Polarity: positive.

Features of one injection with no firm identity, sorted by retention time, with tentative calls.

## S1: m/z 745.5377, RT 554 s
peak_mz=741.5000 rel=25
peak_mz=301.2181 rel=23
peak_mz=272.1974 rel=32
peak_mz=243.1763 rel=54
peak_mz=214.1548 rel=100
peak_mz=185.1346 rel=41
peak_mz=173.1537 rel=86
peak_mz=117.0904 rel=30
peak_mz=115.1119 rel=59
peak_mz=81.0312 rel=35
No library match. Formula: undetermined. Fragments with one fitting formula: 173.1537 C10H21O2+, 115.1119 C7H15O+.

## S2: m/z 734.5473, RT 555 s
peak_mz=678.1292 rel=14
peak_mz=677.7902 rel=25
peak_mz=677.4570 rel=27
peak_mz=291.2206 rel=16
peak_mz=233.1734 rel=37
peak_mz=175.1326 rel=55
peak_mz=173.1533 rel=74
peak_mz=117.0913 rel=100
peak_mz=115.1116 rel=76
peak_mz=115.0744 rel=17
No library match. Formula: undetermined. Fragments with one fitting formula: 117.0913 C6H13O2+, 115.1116 C7H15O+.

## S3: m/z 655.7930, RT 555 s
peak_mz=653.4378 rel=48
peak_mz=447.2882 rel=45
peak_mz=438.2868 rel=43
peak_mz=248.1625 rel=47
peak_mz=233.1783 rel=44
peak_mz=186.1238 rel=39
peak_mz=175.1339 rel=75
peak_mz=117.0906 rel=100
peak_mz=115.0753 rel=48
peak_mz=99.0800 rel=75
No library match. Formula: undetermined. Fragments with one fitting formula: 115.0753 C6H11O2+.

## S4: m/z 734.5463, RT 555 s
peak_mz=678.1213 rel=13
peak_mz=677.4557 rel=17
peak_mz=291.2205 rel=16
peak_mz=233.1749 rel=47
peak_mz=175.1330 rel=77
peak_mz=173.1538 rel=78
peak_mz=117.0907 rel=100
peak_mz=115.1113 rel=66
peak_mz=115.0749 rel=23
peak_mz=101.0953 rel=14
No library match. Formula candidates: C45H72N3O5+ 0.10. Fragments with one fitting formula: 173.1538 C10H21O2+.

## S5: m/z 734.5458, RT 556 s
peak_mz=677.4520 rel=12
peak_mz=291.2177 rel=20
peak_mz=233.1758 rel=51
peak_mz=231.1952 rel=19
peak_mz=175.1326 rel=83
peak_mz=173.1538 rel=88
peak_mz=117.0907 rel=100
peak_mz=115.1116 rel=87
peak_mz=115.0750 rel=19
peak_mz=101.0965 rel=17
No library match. Formula: undetermined. Fragments with one fitting formula: 173.1538 C10H21O2+, 115.1116 C7H15O+, 101.0965 C6H13O+.

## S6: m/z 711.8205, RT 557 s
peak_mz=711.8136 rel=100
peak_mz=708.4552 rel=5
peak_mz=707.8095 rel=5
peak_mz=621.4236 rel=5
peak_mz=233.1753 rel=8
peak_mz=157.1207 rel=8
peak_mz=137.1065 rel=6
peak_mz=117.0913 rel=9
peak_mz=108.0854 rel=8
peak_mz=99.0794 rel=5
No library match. Formula: undetermined. Fragments with one fitting formula: 117.0913 C6H13O2+.

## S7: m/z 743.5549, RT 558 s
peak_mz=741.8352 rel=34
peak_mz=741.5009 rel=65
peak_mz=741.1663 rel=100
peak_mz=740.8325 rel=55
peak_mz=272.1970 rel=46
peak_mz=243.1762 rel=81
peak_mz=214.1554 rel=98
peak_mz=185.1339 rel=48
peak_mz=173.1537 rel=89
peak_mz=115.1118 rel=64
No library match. Formula: undetermined. Fragments with one fitting formula: 173.1537 C10H21O2+, 115.1118 C7H15O+.

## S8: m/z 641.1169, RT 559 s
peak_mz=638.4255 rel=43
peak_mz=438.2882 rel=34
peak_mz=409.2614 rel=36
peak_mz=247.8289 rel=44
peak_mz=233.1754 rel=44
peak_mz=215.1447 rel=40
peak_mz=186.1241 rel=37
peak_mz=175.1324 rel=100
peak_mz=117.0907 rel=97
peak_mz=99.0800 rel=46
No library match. Formula: undetermined.

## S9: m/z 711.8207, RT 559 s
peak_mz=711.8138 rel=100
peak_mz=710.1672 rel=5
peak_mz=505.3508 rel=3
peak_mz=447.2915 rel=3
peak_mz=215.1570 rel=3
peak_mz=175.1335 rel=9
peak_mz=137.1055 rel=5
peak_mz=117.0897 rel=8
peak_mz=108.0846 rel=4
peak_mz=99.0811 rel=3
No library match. Formula: undetermined. Fragments with one fitting formula: 99.0811 C6H11O+.

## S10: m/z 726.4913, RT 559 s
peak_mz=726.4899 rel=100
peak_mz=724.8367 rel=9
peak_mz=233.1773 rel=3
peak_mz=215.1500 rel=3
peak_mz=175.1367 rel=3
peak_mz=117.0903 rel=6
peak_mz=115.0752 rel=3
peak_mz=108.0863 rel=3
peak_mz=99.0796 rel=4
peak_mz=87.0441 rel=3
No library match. Formula: undetermined. Fragments with one fitting formula: 115.0752 C6H11O2+, 87.0441 C4H7O2+.

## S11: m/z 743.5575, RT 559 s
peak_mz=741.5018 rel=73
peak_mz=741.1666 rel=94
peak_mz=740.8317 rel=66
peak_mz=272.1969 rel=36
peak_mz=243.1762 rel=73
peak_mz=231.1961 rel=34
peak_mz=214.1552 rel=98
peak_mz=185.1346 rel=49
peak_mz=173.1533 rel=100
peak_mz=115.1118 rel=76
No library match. Formula: undetermined. Fragments with one fitting formula: 115.1118 C7H15O+.

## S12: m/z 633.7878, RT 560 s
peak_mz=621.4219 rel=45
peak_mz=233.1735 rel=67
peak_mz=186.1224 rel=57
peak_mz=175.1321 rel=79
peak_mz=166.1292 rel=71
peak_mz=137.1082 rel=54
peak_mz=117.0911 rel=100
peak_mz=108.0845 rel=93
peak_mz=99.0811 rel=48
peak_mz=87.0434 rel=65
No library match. Formula: undetermined. Fragments with one fitting formula: 117.0911 C6H13O2+, 99.0811 C6H11O+, 87.0434 C4H7O2+.

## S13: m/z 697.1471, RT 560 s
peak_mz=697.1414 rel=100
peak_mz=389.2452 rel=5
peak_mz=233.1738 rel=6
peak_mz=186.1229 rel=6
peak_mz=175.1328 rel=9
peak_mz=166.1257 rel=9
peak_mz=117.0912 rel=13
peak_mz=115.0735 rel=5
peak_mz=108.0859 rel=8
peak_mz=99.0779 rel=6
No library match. Formula: undetermined. Fragments with one fitting formula: 117.0912 C6H13O2+.

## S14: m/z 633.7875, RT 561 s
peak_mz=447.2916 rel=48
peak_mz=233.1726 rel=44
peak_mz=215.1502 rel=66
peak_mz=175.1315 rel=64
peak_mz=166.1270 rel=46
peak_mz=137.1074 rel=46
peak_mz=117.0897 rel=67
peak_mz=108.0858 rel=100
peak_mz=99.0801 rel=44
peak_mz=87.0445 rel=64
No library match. Formula: undetermined. Fragments with one fitting formula: 137.1074 C8H13N2+, 87.0445 C4H7O2+.

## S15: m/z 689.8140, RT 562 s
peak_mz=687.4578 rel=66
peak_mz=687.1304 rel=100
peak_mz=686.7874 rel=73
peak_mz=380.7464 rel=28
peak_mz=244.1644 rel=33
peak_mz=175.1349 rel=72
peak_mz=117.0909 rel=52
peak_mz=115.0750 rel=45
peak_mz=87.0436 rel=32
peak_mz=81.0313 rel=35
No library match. Formula: undetermined. Fragments with one fitting formula: 117.0909 C6H13O2+, 87.0436 C4H7O2+.

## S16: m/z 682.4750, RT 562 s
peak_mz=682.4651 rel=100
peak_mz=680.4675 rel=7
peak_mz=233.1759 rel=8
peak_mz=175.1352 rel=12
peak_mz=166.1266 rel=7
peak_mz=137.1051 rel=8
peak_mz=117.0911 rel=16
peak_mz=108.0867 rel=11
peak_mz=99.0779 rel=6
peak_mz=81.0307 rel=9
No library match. Formula: undetermined. Fragments with one fitting formula: 117.0911 C6H13O2+.

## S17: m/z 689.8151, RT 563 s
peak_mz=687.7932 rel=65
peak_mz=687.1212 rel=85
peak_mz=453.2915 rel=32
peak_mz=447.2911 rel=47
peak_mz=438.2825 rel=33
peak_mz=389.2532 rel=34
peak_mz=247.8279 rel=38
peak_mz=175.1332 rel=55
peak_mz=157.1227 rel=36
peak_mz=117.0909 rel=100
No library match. Formula: undetermined. Fragments with one fitting formula: 157.1227 C9H17O2+, 117.0909 C6H13O2+.

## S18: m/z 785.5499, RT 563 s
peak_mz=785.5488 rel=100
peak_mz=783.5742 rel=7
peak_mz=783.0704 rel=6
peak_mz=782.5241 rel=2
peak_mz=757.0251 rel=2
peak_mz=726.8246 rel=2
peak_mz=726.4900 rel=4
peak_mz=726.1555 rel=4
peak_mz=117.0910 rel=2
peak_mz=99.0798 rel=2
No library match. Formula: undetermined. Fragments with one fitting formula: 117.0910 C6H13O2+.

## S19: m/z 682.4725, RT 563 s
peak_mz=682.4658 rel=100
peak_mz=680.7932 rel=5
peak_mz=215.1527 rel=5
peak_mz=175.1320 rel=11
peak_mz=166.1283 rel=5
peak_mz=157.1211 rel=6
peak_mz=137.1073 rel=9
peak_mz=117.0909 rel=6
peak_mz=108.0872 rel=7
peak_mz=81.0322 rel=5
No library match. Formula: undetermined. Fragments with one fitting formula: 137.1073 C8H13N2+, 117.0909 C6H13O2+.

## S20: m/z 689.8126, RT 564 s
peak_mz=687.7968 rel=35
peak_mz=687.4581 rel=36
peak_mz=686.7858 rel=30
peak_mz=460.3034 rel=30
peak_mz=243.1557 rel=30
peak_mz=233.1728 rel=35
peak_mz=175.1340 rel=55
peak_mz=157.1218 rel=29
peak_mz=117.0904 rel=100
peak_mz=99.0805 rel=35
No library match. Formula: undetermined. Fragments with one fitting formula: 99.0805 C6H11O+.

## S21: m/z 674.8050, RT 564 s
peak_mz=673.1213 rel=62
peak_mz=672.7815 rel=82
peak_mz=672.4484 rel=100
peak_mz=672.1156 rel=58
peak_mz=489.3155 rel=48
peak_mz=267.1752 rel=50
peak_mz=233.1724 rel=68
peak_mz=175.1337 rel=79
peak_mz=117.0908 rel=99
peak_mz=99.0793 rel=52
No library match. Formula: undetermined. Fragments with one fitting formula: 117.0908 C6H13O2+.

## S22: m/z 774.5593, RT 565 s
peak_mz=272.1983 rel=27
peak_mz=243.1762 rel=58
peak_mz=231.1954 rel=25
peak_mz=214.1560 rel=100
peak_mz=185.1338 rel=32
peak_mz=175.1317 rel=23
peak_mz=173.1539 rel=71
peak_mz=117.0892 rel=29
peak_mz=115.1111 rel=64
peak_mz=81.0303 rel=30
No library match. Formula: undetermined. Fragments with one fitting formula: 173.1539 C10H21O2+.

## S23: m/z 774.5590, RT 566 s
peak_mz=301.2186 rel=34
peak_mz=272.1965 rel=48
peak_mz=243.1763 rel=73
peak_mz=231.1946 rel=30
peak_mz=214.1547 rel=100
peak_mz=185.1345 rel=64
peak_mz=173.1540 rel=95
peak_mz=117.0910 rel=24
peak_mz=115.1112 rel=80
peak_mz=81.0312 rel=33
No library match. Formula: undetermined. Fragments with one fitting formula: 173.1540 C10H21O2+, 117.0910 C6H13O2+.

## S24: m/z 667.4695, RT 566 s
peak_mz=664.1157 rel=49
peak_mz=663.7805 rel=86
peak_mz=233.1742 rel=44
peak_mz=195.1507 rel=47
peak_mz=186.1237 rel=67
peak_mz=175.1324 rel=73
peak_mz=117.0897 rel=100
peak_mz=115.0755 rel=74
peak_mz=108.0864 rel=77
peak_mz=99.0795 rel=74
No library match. Formula: undetermined. Fragments with one fitting formula: 115.0755 C6H11O2+.

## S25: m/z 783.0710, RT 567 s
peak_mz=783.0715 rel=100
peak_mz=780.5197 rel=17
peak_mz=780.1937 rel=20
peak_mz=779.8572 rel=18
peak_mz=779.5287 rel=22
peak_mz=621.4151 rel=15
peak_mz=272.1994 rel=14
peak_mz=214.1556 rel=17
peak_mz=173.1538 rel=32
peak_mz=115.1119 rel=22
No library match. Formula: undetermined. Fragments with one fitting formula: 173.1538 C10H21O2+, 115.1119 C7H15O+.

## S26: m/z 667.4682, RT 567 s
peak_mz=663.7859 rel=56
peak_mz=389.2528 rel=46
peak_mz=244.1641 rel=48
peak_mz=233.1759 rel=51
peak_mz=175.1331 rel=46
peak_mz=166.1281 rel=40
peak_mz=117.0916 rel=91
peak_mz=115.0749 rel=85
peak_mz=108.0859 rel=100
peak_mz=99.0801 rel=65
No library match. Formula: undetermined. Fragments with one fitting formula: 117.0916 C6H13O2+.

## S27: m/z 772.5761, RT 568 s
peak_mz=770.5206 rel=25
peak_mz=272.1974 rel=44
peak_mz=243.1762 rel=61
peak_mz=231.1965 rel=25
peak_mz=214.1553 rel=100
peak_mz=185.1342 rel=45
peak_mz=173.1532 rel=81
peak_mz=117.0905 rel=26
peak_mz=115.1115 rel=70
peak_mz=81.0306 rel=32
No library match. Formula: undetermined. Fragments with one fitting formula: 115.1115 C7H15O+.

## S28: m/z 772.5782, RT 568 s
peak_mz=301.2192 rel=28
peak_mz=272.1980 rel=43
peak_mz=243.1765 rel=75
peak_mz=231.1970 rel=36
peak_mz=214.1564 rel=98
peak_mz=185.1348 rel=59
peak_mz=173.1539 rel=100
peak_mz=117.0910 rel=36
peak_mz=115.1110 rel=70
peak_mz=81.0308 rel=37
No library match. Formula: undetermined. Fragments with one fitting formula: 173.1539 C10H21O2+, 117.0910 C6H13O2+.

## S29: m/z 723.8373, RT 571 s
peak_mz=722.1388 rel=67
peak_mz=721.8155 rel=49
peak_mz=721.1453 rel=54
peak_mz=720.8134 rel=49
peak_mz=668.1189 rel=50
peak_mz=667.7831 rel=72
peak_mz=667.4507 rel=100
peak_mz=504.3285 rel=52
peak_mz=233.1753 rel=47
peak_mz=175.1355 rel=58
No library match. Formula: undetermined.

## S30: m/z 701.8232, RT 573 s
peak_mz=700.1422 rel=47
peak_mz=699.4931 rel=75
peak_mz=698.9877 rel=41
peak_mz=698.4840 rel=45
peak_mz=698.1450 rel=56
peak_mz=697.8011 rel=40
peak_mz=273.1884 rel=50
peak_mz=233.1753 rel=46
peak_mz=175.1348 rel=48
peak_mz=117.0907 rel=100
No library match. Formula: undetermined.
